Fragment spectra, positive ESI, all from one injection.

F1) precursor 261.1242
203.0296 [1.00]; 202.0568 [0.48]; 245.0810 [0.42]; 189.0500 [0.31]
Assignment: Best ion formula, uncertain: C14H17N2O3+. This scan alone may not settle the call. Much of the strong signal is not assigned to this ion. Retention time: 1.0 min.

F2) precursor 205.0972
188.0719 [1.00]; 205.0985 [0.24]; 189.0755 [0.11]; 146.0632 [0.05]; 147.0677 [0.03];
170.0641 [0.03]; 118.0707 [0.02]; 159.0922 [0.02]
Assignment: [M+H]+ of C11H12N2O2, probably Tryptophan, NC(Cc1c[nH]c2ccccc12)C(=O)O. This scan alone may not settle the call. Retention time: 1.4 min.
Fragment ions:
- 188.0719 C11H10NO2+ (loss of NH3)
- 205.0985 precursor
Ranked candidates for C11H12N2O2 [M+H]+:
- Tryptophan, NC(Cc1c[nH]c2ccccc12)C(=O)O 79%
- other 21%

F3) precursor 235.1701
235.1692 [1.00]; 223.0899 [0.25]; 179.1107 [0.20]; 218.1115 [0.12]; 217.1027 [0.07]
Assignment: Ion formula C15H23O2+; adduct and structure open. This scan alone may not settle the call. Retention time: 1.4 min.

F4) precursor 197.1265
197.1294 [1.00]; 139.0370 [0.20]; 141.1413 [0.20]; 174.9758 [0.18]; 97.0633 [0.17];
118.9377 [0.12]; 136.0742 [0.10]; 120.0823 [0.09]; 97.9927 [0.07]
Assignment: Best ion formula, uncertain: C10H17N2O2+. This scan alone may not settle the call. Retention time: 1.7 min.

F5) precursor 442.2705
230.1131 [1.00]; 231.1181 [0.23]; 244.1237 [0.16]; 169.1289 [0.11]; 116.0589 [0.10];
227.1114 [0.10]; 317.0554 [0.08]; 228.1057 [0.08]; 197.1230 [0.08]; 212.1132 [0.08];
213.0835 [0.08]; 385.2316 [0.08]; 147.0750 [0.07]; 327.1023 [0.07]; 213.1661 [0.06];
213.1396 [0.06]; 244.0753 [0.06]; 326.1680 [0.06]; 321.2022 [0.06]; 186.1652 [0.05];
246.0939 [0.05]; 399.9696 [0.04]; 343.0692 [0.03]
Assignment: Best ion formula, uncertain: C25H36N3O4+. This spectrum alone may not be enough to confirm it. Retention time: 1.7 min.
Fragment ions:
- 147.0750 C5H11N2O3+
- 213.1396 C14H17N2+
- 230.1131 C9H16N3O4+
- 321.2022 C19H29O4+
- 385.2316 C24H33O4+ (loss of CH3N3)

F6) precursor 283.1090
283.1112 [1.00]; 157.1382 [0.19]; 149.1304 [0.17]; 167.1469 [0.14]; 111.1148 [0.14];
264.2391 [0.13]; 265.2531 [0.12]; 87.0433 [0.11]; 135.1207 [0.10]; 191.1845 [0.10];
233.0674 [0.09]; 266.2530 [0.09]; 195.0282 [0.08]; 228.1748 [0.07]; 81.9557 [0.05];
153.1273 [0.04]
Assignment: By mass alone: 111.1148 C8H15+, 87.0433 C4H7O2+. No formula scored well. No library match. Retention time: 1.7 min.

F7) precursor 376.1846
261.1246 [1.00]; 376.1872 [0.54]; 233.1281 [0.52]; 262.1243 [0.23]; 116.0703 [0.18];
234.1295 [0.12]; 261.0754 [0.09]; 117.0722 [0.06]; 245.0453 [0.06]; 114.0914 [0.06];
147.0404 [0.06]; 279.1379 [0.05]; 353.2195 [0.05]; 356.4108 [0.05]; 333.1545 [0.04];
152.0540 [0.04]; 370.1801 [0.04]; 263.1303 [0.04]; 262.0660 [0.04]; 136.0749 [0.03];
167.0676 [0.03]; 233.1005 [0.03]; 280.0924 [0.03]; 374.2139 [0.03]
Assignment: [M+H]+ of C19H25N3O5; probably Pro-Tyr-Pro, O=C(NC(Cc1ccc(O)cc1)C(=O)N1CCCC1C(=O)O)C1CCCN1 or a near isomer. Retention time: 1.9 min.
Fragment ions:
- 114.0914 C6H12NO+
- 116.0703 C5H10NO2+
- 147.0404 C4H7N2O4+
- 233.1281 C13H17N2O2+
- 245.0453 C13H9O5+
- 261.0754 C14H13O5+
- 262.1243 C18H16NO+
- 376.1872 precursor
Ranked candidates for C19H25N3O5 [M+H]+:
- Pro-Tyr-Pro, O=C(NC(Cc1ccc(O)cc1)C(=O)N1CCCC1C(=O)O)C1CCCN1 71%
- other 29%

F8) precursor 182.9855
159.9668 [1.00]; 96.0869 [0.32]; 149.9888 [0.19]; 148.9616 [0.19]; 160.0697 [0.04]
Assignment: Likely inorganic or metal-containing ion. This scan alone may not settle the call. Retention time: 2.0 min.

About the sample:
Source: Staphylococcus aureus
Instrument: maXis
Extract: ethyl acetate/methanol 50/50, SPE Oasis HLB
Material: bacterial isolate extract
Clinical group: atopic dermatitis
Study: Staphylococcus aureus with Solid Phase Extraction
